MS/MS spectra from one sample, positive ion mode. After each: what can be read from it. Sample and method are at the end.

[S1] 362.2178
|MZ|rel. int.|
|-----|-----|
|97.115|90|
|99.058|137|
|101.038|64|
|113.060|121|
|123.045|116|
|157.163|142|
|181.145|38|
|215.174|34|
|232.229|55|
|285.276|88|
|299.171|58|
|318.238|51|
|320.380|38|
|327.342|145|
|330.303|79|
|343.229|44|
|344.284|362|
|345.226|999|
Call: Composition C17H32NO7+; not identified further. A better scan would help confirm this. Much of the strong signal is not assigned to this ion. It comes off at 330 s.

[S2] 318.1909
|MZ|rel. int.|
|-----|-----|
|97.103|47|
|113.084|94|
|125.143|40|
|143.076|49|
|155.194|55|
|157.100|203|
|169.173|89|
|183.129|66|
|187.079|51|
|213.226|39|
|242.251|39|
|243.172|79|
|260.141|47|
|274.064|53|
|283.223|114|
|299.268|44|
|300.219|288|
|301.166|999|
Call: C15H28NO6+; most likely C15H24O6 as [M+NH4]+. No structure assigned. A better scan would help confirm this. Estimated probability 0.87. It comes off at 341 s.

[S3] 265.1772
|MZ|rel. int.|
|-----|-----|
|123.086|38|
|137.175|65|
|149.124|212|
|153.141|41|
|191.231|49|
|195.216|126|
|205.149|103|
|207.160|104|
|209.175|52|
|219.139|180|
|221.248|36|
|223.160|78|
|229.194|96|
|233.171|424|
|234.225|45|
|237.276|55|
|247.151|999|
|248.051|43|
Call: Best ion formula, uncertain: C16H25O3+. A better scan would help confirm this. Much of the strong signal is not assigned to this ion. It comes off at 343 s.

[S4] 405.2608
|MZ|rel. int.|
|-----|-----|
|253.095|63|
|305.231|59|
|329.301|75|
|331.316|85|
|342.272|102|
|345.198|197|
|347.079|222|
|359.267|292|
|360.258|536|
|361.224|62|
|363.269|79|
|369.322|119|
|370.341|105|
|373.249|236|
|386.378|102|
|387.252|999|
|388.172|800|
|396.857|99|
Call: Best ion formula, uncertain: C22H38NaO5+. Much of the strong signal is not assigned to this ion. It comes off at 350 s.

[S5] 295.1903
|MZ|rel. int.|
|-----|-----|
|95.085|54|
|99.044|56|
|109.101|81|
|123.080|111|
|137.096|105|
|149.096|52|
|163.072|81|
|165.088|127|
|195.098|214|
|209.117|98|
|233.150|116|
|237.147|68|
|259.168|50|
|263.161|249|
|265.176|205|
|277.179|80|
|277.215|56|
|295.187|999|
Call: C17H27O4+; most likely C17H26O4 as [M+H]+. No structure assigned. Estimated probability 0.74. It comes off at 353 s.

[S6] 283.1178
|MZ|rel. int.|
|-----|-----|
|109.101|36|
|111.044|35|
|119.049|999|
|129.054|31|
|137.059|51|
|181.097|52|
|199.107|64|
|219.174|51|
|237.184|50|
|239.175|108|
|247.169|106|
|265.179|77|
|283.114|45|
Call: C14H19O6+; most likely C14H18O6 as [M+H]+. No structure assigned. Estimated probability 0.80. It comes off at 359 s.

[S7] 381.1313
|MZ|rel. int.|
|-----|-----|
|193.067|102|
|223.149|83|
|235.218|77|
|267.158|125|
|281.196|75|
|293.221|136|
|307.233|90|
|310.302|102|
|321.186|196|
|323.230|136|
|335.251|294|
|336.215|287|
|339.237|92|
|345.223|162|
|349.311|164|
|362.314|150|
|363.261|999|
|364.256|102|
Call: Best ion formula, uncertain: C20H22NaO6+. A better scan would help confirm this. It comes off at 363 s.

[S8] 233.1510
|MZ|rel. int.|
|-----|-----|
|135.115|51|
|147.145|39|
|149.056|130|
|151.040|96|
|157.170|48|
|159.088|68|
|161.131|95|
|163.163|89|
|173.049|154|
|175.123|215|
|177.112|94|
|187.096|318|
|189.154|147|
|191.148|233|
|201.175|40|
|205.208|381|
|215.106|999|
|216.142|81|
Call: Best ion formula, uncertain: C13H22NaO2+. This ion alone may not settle the call. Much of the strong signal is not assigned to this ion. It comes off at 365 s.

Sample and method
Organism: Homo sapiens
Mass spectrometer: LTQ Orbitrap Velos
Study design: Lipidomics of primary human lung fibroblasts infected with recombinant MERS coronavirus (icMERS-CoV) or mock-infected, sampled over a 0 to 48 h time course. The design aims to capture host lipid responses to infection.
Sample: time: 48 h; method: lipidomics LC-MS/MS, HSST3 column, positive mode; treatment: icMERS-CoV infection; material: primary lung fibroblasts
Dataset: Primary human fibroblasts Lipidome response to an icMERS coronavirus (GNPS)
